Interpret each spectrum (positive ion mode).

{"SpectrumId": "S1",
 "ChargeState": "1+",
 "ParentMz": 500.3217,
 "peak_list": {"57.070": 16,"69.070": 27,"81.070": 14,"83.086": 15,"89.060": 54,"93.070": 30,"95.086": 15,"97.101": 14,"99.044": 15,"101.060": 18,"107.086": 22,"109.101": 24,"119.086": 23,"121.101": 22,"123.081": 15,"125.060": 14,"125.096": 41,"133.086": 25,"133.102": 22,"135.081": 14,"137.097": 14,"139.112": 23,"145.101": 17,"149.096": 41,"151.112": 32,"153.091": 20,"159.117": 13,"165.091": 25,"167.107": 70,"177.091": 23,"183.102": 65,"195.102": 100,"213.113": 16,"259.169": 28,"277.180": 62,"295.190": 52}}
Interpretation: C26H46NO8+; most likely C26H42O8 as [M+NH4]+. No structure assigned. A better scan would help confirm this. Observed at 4.7 min.
Peak formulas, by exact mass: 295.190 C17H27O4+; 277.180 C17H25O3+; 259.169 C17H23O2+; 213.113 C11H17O4+; 195.102 C11H15O3+; 183.102 C10H15O3+; 177.091 C11H13O2+; 167.107 C10H15O2+; 165.091 C10H13O2+; 159.117 C12H15+; 153.091 C9H13O2+; 151.112 C10H15O+; 149.096 C10H13O+; 145.101 C11H13+; 139.112 C9H15O+; 137.097 C9H13O+; 135.081 C9H11O+; 133.102 C10H13+; 133.086 C6H13O3+; 125.096 C8H13O+; 125.060 C7H9O2+; 123.081 C8H11O+; 121.101 C9H13+; 119.086 C9H11+; 109.101 C8H13+; 107.086 C8H11+; 101.060 C5H9O2+; 99.044 C5H7O2+; 97.101 C7H13+; 95.086 C7H11+; 93.070 C7H9+; 89.060 C4H9O2+; 83.086 C6H11+; 81.070 C6H9+; 69.070 C5H9+; 57.070 C4H9+

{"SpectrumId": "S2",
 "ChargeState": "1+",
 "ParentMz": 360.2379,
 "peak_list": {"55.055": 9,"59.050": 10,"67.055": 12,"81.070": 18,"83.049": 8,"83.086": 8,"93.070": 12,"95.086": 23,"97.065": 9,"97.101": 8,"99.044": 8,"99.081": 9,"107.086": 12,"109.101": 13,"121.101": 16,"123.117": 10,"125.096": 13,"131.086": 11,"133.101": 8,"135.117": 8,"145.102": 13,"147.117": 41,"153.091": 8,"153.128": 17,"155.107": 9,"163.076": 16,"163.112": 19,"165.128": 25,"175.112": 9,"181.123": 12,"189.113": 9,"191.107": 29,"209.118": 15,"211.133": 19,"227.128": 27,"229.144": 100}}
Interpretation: C18H34NO6+; most likely C18H30O6 as [M+NH4]+. No structure assigned. A better scan would help confirm this. Observed at 4.7 min.
Peak formulas, by exact mass: 229.144 C12H21O4+; 227.128 C12H19O4+; 211.133 C12H19O3+; 191.107 C12H15O2+; 189.113 C9H17O4+; 181.123 C11H17O2+; 175.112 C12H15O+; 165.128 C11H17O+; 163.112 C11H15O+; 163.076 C10H11O2+; 155.107 C9H15O2+; 153.128 C10H17O+; 153.091 C9H13O2+; 147.117 C11H15+; 145.102 C11H13+; 135.117 C10H15+; 133.101 C10H13+; 131.086 C10H11+; 125.096 C8H13O+; 123.117 C9H15+; 121.101 C9H13+; 109.101 C8H13+; 107.086 C8H11+; 99.081 C6H11O+; 99.044 C5H7O2+; 97.101 C7H13+; 97.065 C6H9O+; 95.086 C7H11+; 93.070 C7H9+; 83.086 C6H11+; 83.049 C5H7O+; 81.070 C6H9+; 67.055 C5H7+; 59.050 C3H7O+; 55.055 C4H7+

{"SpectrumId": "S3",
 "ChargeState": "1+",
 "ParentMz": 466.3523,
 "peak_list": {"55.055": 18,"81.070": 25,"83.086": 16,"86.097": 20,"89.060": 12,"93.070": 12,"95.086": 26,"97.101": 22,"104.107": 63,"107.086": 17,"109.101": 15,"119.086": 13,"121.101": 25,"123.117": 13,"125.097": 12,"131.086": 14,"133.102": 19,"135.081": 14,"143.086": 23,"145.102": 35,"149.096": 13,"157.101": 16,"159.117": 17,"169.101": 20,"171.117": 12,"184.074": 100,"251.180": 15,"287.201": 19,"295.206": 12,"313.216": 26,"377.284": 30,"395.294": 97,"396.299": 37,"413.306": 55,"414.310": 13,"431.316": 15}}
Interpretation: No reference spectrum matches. Formula: undetermined. Neutral losses: H2O + NH3 to 431.316. Fragments with one fitting formula: 171.117 C13H15+, 169.101 C13H13+, 159.117 C12H15+, 157.101 C12H13+, 149.096 C10H13O+, 145.102 C11H13+, 143.086 C11H11+, 135.081 C9H11O+, 133.102 C10H13+, 131.086 C10H11+, 125.097 C8H13O+, 123.117 C9H15+, 121.101 C9H13+, 119.086 C9H11+, 109.101 C8H13+, 107.086 C8H11+, 104.107 C5H14NO+, 97.101 C7H13+, 95.086 C7H11+, 93.070 C7H9+, 89.060 C4H9O2+, 86.097 C5H12N+, 83.086 C6H11+, 81.070 C6H9+, 55.055 C4H7+. Possible markers: 104.107 (choline). Observed at 4.7 min.

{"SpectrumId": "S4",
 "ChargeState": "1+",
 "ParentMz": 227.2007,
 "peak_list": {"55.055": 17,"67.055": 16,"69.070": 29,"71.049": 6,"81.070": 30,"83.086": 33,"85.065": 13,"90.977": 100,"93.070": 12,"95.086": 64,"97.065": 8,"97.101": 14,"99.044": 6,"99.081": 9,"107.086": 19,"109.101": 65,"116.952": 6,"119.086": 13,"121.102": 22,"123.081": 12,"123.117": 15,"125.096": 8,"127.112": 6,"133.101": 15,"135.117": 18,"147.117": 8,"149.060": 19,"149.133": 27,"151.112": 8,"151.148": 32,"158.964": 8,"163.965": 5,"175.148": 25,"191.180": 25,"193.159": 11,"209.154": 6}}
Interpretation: C14H27O2+; most likely C14H26O2 as [M+H]+. No structure assigned. Observed at 4.8 min.
Peak formulas, by exact mass: 193.159 C13H21O+; 191.180 C14H23+; 175.148 C13H19+; 151.148 C11H19+; 149.133 C11H17+; 147.117 C11H15+; 127.112 C8H15O+; 125.096 C8H13O+; 123.117 C9H15+; 123.081 C8H11O+; 121.102 C9H13+; 119.086 C9H11+; 109.101 C8H13+; 107.086 C8H11+; 99.081 C6H11O+; 99.044 C5H7O2+; 97.101 C7H13+; 97.065 C6H9O+; 95.086 C7H11+; 93.070 C7H9+; 85.065 C5H9O+; 83.086 C6H11+; 81.070 C6H9+; 71.049 C4H7O+; 69.070 C5H9+; 67.055 C5H7+; 55.055 C4H7+

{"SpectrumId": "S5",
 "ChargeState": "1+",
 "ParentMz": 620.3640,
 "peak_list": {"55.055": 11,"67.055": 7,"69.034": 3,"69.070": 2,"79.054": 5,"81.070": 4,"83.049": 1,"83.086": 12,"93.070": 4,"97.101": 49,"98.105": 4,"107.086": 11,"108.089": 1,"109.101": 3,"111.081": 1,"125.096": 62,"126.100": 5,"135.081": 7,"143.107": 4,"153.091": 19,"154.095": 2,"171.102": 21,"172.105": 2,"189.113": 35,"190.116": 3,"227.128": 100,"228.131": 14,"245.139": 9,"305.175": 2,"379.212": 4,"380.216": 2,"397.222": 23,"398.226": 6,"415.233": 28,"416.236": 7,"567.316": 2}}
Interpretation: Tentative composition C30H54NO12+. Observed at 4.8 min.
Peak formulas, by exact mass: 415.233 C21H35O8+; 397.222 C21H33O7+; 245.139 C12H21O5+; 227.128 C12H19O4+; 189.113 C9H17O4+; 171.102 C9H15O3+; 153.091 C9H13O2+; 135.081 C9H11O+; 125.096 C8H13O+; 107.086 C8H11+; 97.101 C7H13+; 83.086 C6H11+; 79.054 C6H7+; 67.055 C5H7+; 55.055 C4H7+

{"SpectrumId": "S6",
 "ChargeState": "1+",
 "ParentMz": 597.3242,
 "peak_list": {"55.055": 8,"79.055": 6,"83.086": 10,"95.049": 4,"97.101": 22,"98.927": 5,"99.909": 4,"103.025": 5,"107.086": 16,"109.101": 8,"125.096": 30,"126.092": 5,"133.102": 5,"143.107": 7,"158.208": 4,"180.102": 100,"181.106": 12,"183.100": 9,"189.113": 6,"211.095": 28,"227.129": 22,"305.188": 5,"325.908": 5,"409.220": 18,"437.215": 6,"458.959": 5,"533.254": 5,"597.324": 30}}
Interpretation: C29H50NaO11+; most likely C29H50O11 as [M+Na]+. No structure assigned. This ion alone may not settle the call. Observed at 4.7 min.
Peak formulas, by exact mass: 597.324 C29H50NaO11+ precursor; 437.215 C21H34NaO8+; 409.220 C20H34NaO7+; 227.129 C12H19O4+; 211.095 C9H16NaO4+; 189.113 C9H17O4+; 183.100 C8H16NaO3+; 143.107 C8H15O2+; 133.102 C10H13+; 125.096 C8H13O+; 109.101 C8H13+; 107.086 C8H11+; 97.101 C7H13+; 95.049 C6H7O+; 83.086 C6H11+; 79.055 C6H7+; 55.055 C4H7+

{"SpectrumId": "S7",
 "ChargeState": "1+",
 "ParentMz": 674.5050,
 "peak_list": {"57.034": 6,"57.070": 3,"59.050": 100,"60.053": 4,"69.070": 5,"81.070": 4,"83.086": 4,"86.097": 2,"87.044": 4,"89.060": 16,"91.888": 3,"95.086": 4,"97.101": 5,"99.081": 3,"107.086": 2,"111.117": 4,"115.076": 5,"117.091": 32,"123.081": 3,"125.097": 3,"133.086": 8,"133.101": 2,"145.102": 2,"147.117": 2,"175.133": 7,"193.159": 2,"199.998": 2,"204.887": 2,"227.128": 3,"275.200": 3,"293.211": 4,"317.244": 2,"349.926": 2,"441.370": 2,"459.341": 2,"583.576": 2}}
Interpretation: [M+NH4]+ of C33H68O12, probably PPG (11), CC(O)COC(C)COC(C)COC(C)COC(C)COC(C)COC(C)COC(C)COC(C)COC(C)COC(C)CO. Observed at 4.7 min.
Peak formulas, by exact mass: 293.211 C18H29O3+; 175.133 C9H19O3+; 133.086 C6H13O3+; 117.091 C6H13O2+; 115.076 C6H11O2+; 97.101 C7H13+; 95.086 C7H11+; 89.060 C4H9O2+; 87.044 C4H7O2+; 83.086 C6H11+; 69.070 C5H9+; 59.050 C3H7O+; 57.034 C3H5O+
Chance of each structure for C33H68O12 [M+NH4]+: PPG (11), CC(O)COC(C)COC(C)COC(C)COC(C)COC(C)COC(C)COC(C)COC(C)COC(C)COC(C)CO 87%; not listed 13%

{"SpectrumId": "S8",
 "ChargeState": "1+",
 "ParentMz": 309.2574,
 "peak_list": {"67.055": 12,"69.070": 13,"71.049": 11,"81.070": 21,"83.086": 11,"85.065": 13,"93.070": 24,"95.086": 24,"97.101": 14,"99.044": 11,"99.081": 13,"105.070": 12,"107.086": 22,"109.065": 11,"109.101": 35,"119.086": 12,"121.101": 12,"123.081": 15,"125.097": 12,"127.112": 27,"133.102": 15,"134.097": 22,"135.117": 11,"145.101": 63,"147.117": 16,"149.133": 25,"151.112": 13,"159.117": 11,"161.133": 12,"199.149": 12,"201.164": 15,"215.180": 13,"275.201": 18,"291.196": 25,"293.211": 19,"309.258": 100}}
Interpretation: Tentative composition C23H33+. Possibly formed in the source. Observed at 4.7 min.
Peak formulas, by exact mass: 309.258 C23H33+ precursor; 215.180 C16H23+; 201.164 C15H21+; 199.149 C15H19+; 161.133 C12H17+; 159.117 C12H15+; 149.133 C11H17+; 147.117 C11H15+; 145.101 C11H13+; 135.117 C10H15+; 133.102 C10H13+; 121.101 C9H13+; 119.086 C9H11+; 109.101 C8H13+; 107.086 C8H11+; 105.070 C8H9+; 97.101 C7H13+; 95.086 C7H11+; 93.070 C7H9+; 83.086 C6H11+; 81.070 C6H9+; 69.070 C5H9+; 67.055 C5H7+

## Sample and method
Organism or sample type: Homo sapiens
Mass spectrometer: Q Exactive
Study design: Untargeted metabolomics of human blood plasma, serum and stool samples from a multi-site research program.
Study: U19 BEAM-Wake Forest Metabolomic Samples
